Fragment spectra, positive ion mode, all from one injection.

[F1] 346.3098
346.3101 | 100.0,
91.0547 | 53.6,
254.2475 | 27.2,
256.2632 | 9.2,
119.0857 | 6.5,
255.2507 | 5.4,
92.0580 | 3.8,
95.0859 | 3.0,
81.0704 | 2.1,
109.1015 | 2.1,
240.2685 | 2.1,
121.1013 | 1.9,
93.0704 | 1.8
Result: C23H40NO+; most likely C23H40NO as [M]+. No structure assigned. Estimated probability 0.83. Retention 4.7 min.
Chance of each structure for C23H40NO [M]+: CC(=O)CCCCCCCCCCCC[N+](C)(C)Cc1ccccc1 (25%) | other (75%)
Annotated peaks: 91.0547 = C7H7+ | 95.0859 = C7H11+ | 119.0857 = C9H11+ | 254.2475 = C16H32NO+ (C7H8 lost) | 256.2632 = C16H34NO+ (C7H6 lost) | 346.3101 = C23H40NO+ (precursor)

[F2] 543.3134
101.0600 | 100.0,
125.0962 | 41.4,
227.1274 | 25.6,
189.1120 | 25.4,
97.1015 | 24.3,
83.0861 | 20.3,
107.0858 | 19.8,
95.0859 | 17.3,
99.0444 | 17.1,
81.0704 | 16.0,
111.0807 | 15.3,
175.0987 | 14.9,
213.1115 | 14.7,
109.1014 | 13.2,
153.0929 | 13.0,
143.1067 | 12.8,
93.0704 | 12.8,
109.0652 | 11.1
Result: Tentative composition C28H47O10+. Estimated probability 0.88. Retention 4.7 min.
Annotated peaks: 81.0704 = C6H9+ | 83.0861 = C6H11+ | 93.0704 = C7H9+ | 95.0859 = C7H11+ | 97.1015 = C7H13+ | 99.0444 = C5H7O2+ | 101.0600 = C5H9O2+ | 107.0858 = C8H11+ | 109.0652 = C7H9O+ | 109.1014 = C8H13+ | 111.0807 = C7H11O+ | 125.0962 = C8H13O+ | 143.1067 = C8H15O2+ | 189.1120 = C9H17O4+ | 213.1115 = C11H17O4+ | 227.1274 = C12H19O4+

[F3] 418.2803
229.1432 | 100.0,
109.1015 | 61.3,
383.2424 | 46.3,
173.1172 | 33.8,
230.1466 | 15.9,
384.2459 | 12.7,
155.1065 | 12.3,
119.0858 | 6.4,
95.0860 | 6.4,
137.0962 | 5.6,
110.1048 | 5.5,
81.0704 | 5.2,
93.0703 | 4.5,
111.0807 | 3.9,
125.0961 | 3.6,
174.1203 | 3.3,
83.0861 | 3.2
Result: Tentative composition C21H40NO7+. Retention 4.7 min.
Annotated peaks: 81.0704 = C6H9+ | 93.0703 = C7H9+ | 95.0860 = C7H11+ | 109.1015 = C8H13+ | 119.0858 = C9H11+ | 137.0962 = C9H13O+ | 155.1065 = C9H15O2+ | 173.1172 = C9H17O3+ | 229.1432 = C12H21O4+ | 383.2424 = C21H35O6+ (H2O + NH3 lost)

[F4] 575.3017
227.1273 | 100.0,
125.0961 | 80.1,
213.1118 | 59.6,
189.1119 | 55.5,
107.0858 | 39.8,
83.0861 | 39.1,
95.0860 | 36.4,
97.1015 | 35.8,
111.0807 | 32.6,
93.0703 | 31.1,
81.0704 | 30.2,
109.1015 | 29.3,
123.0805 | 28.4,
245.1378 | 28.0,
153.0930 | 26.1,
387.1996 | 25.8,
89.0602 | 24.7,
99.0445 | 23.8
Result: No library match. Candidate ion formulas, none certain: C32H47O7S+ 0.15; C35H43O7+ 0.14; C26H48NaO12+ 0.08. Low-mass fragments fit 125.0961 C8H13O+, 123.0805 C8H11O+, 111.0807 C7H11O+, 109.1015 C8H13+, 107.0858 C8H11+, 99.0445 C5H7O2+, 97.1015 C7H13+, 95.0860 C7H11+, 93.0703 C7H9+, 89.0602 C4H9O2+, 83.0861 C6H11+, 81.0704 C6H9+. Commonly read as 89.0602 (polyethylene glycol unit), though other structures fit. Retention 4.7 min.

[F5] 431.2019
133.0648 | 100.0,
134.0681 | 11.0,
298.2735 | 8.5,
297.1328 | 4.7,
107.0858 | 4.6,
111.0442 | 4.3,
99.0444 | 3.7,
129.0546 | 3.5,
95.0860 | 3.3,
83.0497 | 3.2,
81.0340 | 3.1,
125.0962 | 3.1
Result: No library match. Candidate ion formulas, none certain: C19H31N2O9+ 0.48. Retention 4.7 min.

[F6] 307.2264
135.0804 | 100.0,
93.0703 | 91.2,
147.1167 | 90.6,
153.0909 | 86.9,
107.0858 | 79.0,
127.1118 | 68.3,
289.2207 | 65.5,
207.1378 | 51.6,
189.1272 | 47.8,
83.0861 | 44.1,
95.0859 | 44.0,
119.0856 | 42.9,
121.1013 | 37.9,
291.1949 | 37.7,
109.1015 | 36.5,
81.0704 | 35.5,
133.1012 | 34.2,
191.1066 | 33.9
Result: C19H31O3+; most likely C19H30O3 as [M+H]+. No structure assigned. Estimated probability 0.80. Retention 4.7 min.
Annotated peaks: 81.0704 = C6H9+ | 83.0861 = C6H11+ | 93.0703 = C7H9+ | 95.0859 = C7H11+ | 107.0858 = C8H11+ | 109.1015 = C8H13+ | 119.0856 = C9H11+ | 121.1013 = C9H13+ | 127.1118 = C8H15O+ | 133.1012 = C10H13+ | 135.0804 = C9H11O+ | 147.1167 = C11H15+ | 153.0909 = C9H13O2+ | 189.1272 = C13H17O+ | 191.1066 = C12H15O2+ | 207.1378 = C13H19O2+ | 291.1949 = C18H27O3+ (CH4 lost)

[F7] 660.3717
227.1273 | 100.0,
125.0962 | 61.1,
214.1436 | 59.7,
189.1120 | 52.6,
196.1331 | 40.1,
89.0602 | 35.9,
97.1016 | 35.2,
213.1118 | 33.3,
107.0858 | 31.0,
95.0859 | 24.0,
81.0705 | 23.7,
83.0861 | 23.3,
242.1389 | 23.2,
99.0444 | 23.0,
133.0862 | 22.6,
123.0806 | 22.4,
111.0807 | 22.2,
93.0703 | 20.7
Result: Tentative composition C32H50N7O8+. This spectrum alone may not be enough to confirm it. Estimated probability 0.69. Retention 4.7 min.
Annotated peaks: 81.0705 = C6H9+ | 83.0861 = C6H11+ | 93.0703 = C7H9+ | 95.0859 = C7H11+ | 97.1016 = C7H13+ | 99.0444 = C5H7O2+ | 107.0858 = C8H11+ | 111.0807 = C7H11O+ | 123.0806 = C8H11O+ | 125.0962 = C8H13O+ | 189.1120 = C9H17O4+ | 196.1331 = C11H18NO2+ | 213.1118 = C11H17O4+ | 214.1436 = C11H20NO3+ | 227.1273 = C12H19O4+ | 242.1389 = C12H20NO4+

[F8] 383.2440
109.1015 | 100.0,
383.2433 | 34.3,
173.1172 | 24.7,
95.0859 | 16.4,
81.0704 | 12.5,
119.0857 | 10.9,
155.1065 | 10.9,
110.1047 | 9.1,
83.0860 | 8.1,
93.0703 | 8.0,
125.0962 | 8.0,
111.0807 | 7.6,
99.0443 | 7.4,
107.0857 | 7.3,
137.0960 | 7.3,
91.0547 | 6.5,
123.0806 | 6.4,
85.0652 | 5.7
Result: Tentative composition C21H35O6+. Estimated probability 0.73. Retention 4.7 min.
Annotated peaks: 81.0704 = C6H9+ | 83.0860 = C6H11+ | 85.0652 = C5H9O+ | 91.0547 = C7H7+ | 93.0703 = C7H9+ | 95.0859 = C7H11+ | 99.0443 = C5H7O2+ | 107.0857 = C8H11+ | 109.1015 = C8H13+ | 111.0807 = C7H11O+ | 119.0857 = C9H11+ | 123.0806 = C8H11O+ | 125.0962 = C8H13O+ | 137.0960 = C9H13O+ | 155.1065 = C9H15O2+ | 173.1172 = C9H17O3+ | 383.2433 = C21H35O6+ (precursor)

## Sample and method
Listed for the study as a whole: Homo sapiens, environmental samples
Mass spectrometer: Orbitrap (Q-Exactive)
Study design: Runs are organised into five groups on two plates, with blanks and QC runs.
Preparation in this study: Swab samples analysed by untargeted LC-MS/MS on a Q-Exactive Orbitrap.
Material: swab
